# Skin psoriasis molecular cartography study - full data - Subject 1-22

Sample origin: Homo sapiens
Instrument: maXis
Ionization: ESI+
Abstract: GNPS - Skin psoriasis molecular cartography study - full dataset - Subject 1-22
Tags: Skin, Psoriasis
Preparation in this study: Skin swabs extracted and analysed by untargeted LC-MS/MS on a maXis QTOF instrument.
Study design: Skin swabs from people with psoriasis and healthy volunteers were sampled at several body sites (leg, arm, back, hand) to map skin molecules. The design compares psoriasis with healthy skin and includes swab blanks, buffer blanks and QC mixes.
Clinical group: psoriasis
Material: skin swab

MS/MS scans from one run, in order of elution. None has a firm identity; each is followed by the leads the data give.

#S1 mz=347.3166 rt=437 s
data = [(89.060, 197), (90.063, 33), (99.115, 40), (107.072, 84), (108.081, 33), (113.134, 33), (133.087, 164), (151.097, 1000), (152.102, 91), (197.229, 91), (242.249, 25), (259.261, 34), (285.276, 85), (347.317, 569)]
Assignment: [M+H]+ of C20H42O4; a weak lead is 2-[2-(2-tetradecoxyethoxy)ethoxy]ethanol, CCCCCCCCCCCCCCOCCOCCOCCO or something close to it. Likely class: Organooxygen compounds. This scan alone may not settle the call.
Structure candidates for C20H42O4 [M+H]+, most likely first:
2-[2-(2-tetradecoxyethoxy)ethoxy]ethanol, CCCCCCCCCCCCCCOCCOCCOCCO: 0.58
not listed: 0.42
Peaks:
107.072: C4H11O3+
151.097: C6H15O4+
347.317: precursor

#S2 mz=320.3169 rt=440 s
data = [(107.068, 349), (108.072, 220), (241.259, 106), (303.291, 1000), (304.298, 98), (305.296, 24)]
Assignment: Tentative composition C18H42NO3+. This scan alone may not settle the call.
Peaks:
303.291: C18H39O3+ (loss of NH3)

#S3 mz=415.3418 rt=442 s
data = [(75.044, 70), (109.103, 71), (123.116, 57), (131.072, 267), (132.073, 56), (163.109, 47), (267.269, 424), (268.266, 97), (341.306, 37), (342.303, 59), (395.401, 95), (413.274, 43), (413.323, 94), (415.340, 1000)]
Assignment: Tentative composition C24H47O5+.
